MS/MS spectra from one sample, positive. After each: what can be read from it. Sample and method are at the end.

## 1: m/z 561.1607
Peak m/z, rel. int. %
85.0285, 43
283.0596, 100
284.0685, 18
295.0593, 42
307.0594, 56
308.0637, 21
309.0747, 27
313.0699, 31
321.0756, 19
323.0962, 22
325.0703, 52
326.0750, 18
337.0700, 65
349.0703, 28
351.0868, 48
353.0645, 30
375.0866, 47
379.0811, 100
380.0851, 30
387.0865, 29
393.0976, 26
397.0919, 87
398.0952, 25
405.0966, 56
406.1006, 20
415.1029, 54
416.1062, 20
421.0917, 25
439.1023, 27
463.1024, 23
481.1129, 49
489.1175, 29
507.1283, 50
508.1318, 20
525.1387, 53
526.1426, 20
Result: [M+H]+ of C27H28O13; probably cassiaoccidentalin A, CC1OC(c2c(O)cc3oc(-c4ccc(O)cc4)cc(=O)c3c2O)C(OC2OC(C)C(O)C(O)C2O)C(=O)C1O or a near isomer. Class: Flavonoids. Estimated probability 0.73. RT 3.2 min.
Fragment ions: 525.1387: C27H25O11+ loss of 2 H2O; 507.1283: C27H23O10+ loss of 3 H2O; 489.1175: C27H21O9+ loss of H8O4; 481.1129: C25H21O10+ loss of C2H8O3; 463.1024: C25H19O9+ loss of C2H10O4; 439.1023: C23H19O9+; 415.1029: C21H19O9+; 397.0919: C21H17O8+; 393.0976: C22H17O7+; 379.0811: C21H15O7+; 353.0645: C19H13O7+; 351.0868: C20H15O6+; 349.0703: C20H13O6+; 337.0700: C19H13O6+; 325.0703: C18H13O6+; 323.0962: C12H19O10+; 321.0756: C19H13O5+; 313.0699: C17H13O6+; 309.0747: C18H13O5+; 307.0594: C18H11O5+; 295.0593: C17H11O5+; 284.0685: C16H12O5+•; 283.0596: C16H11O5+; 85.0285: C4H5O2+

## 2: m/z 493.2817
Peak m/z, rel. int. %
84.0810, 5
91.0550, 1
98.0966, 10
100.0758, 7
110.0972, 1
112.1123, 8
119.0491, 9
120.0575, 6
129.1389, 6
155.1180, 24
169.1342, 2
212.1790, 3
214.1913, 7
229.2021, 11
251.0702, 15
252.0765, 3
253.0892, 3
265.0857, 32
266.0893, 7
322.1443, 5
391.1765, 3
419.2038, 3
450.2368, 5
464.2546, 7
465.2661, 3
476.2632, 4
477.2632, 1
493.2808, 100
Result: [M+H]+ of C28H36N4O4; a weak lead is O=C1C2c3cc(ccc3OC2c2ccc(O)cc2)C2CC(O)=NCCCN1CCCCNCCCN2 or something close to it. Class: 2-arylbenzofuran flavonoids. Estimated probability 0.52. RT 3.2 min.
Fragment ions: 493.2808: C28H37N4O4+ precursor; 464.2546: C27H34N3O4+ loss of CH3N; 450.2368: C26H32N3O4+ loss of C2H5N; 391.1765: C22H23N4O3+; 322.1443: C20H20NO3+; 265.0857: C17H13O3+; 251.0702: C16H11O3+; 229.2021: C11H25N4O+; 214.1913: C11H24N3O+; 169.1342: C9H17N2O+; 155.1180: C8H15N2O+; 129.1389: C7H17N2+; 120.0575: C8H8O+•; 119.0491: C8H7O+; 112.1123: C7H14N+; 110.0972: C7H12N+; 100.0758: C5H10NO+; 98.0966: C6H12N+; 91.0550: C7H7+; 84.0810: C5H10N+
Structure candidates for C28H36N4O4 [M+H]+, most likely first: O=C1C2c3cc(ccc3OC2c2ccc(O)cc2)C2CC(O)=NCCCN1CCCCNCCCN2 35%; O=C1CC2NCCCNCCCCN(CCCN1)C(=O)C=Cc1ccc(O)c(c1)Oc1ccc2cc1 12%; O=C1CC2NCCCNCCCCN(CCCN1)C(=O)C1c3c(cccc32)OC1c1ccc(O)cc1 11%; O=C1CC2NCCCCNCCCN(CCCN1)C(=O)C1c3cc2ccc3OC1c1ccc(O)cc1 6%; other 36%

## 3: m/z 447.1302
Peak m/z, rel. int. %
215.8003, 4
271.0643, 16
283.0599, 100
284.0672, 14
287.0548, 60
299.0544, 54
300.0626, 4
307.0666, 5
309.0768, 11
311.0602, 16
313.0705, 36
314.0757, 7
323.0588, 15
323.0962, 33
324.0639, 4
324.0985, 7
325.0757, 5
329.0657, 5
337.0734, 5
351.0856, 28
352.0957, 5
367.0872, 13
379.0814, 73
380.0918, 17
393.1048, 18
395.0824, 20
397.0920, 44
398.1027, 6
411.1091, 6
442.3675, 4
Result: C22H23O10+; most likely C22H22O10 as [M+H]+. No structure assigned. Estimated probability 0.87. RT 3.2 min.
Fragment ions: 411.1091: C22H19O8+ loss of 2 H2O; 397.0920: C21H17O8+ loss of CH6O2; 379.0814: C21H15O7+ loss of CH8O3; 351.0856: C20H15O6+ loss of C2H8O4; 329.0657: C17H13O7+; 313.0705: C17H13O6+; 309.0768: C18H13O5+; 307.0666: C11H15O10+; 299.0544: C16H11O6+; 287.0548: C15H11O6+; 284.0672: C16H12O5+•; 283.0599: C16H11O5+

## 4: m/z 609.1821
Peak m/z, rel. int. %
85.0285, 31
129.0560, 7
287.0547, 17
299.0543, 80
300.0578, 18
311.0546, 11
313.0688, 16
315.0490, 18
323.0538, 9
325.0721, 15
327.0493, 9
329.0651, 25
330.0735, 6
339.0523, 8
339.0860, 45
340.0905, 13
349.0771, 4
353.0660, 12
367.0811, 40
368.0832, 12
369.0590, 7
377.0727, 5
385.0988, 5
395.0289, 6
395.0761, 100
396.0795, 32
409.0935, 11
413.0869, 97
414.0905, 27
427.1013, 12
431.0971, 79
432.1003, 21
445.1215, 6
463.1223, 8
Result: C28H33O15+; most likely C28H32O15 as [M+H]+. No structure assigned. Estimated probability 0.99. RT 3.3 min.
Fragment ions: 463.1223: C22H23O11+; 445.1215: C15H25O15+; 431.0971: C21H19O10+; 427.1013: C22H19O9+; 413.0869: C21H17O9+; 385.0988: C13H21O13+; 377.0727: C14H17O12+; 369.0590: C19H13O8+; 367.0811: C20H15O7+; 353.0660: C19H13O7+; 349.0771: C13H17O11+; 339.0860: C19H15O6+; 329.0651: C17H13O7+; 327.0493: C17H11O7+; 325.0721: C18H13O6+; 323.0538: C18H11O6+; 315.0490: C16H11O7+; 311.0546: C17H11O6+; 299.0543: C16H11O6+; 287.0547: C15H11O6+; 85.0285: C4H5O2+

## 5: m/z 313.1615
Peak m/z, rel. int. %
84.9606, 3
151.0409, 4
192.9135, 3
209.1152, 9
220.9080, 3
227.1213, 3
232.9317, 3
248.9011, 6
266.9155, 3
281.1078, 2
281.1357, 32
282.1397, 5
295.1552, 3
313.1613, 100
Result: C14H26NaO6+; most likely C14H26O6 as [M+Na]+. No structure assigned. Estimated probability 0.82. RT 3.3 min.
Fragment ions: 313.1613: C14H26NaO6+ precursor; 281.1357: C13H22NaO5+ loss of CH4O; 209.1152: C10H18NaO3+

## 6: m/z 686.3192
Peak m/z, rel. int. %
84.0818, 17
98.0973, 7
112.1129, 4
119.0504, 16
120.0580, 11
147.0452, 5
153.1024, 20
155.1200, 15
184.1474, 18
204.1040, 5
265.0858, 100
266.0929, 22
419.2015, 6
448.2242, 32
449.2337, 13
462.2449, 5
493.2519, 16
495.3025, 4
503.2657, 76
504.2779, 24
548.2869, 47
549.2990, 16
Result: Fragments with one fitting formula: 153.1024 C8H13N2O+, 98.0973 C6H12N+. Formula: undetermined. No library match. RT 3.3 min.

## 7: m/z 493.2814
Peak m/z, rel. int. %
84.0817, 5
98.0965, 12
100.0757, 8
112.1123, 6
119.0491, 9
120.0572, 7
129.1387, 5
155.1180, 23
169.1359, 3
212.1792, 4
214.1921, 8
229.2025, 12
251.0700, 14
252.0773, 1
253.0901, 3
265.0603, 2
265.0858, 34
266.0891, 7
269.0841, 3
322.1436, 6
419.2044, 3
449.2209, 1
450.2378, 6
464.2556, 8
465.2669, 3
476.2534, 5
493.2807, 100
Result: [M+H]+ of C28H36N4O4; a weak lead is O=C1C2c3cc(ccc3OC2c2ccc(O)cc2)C2CC(O)=NCCCN1CCCCNCCCN2 or something close to it. Class: 2-arylbenzofuran flavonoids. Estimated probability 0.52. RT 3.3 min.
Fragment ions: 493.2807: C28H37N4O4+ precursor; 476.2534: C28H34N3O4+ loss of NH3; 464.2556: C27H34N3O4+ loss of CH3N; 450.2378: C26H32N3O4+ loss of C2H5N; 449.2209: C25H29N4O4+ loss of C3H8; 322.1436: C20H20NO3+; 265.0858: C17H13O3+; 265.0603: C15H9N2O3+; 252.0773: C14H10N3O2+; 251.0700: C16H11O3+; 229.2025: C11H25N4O+; 214.1921: C11H24N3O+; 155.1180: C8H15N2O+; 129.1387: C7H17N2+; 120.0572: C8H8O+•; 119.0491: C8H7O+; 112.1123: C7H14N+; 100.0757: C5H10NO+; 98.0965: C6H12N+; 84.0817: C5H10N+
Structure candidates for C28H36N4O4 [M+H]+, most likely first: O=C1C2c3cc(ccc3OC2c2ccc(O)cc2)C2CC(O)=NCCCN1CCCCNCCCN2 35%; O=C1CC2NCCCNCCCCN(CCCN1)C(=O)C=Cc1ccc(O)c(c1)Oc1ccc2cc1 12%; O=C1CC2NCCCNCCCCN(CCCN1)C(=O)C1c3c(cccc32)OC1c1ccc(O)cc1 11%; O=C1CC2NCCCCNCCCN(CCCN1)C(=O)C1c3cc2ccc3OC1c1ccc(O)cc1 6%; other 36%

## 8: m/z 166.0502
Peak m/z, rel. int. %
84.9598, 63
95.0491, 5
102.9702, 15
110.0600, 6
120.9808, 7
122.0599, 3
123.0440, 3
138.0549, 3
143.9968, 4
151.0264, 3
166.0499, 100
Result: Probably not a sample metabolite as such: calcium adduct ion, CaC2H12N3O3+. Estimated probability 0.59. RT 3.3 min.

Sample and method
Organism or sample type: Zea mays with Bacillus subtilis
Instrument: Q-Exactive
Study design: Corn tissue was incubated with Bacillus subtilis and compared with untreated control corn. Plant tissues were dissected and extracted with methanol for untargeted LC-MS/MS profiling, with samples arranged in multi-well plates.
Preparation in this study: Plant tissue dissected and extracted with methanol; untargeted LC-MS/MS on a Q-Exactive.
Material: corn plant tissue
Treatment: Bacillus subtilis inoculation
Extract: methanol
Dataset: Corn-Bacillus Interaction V
Accession: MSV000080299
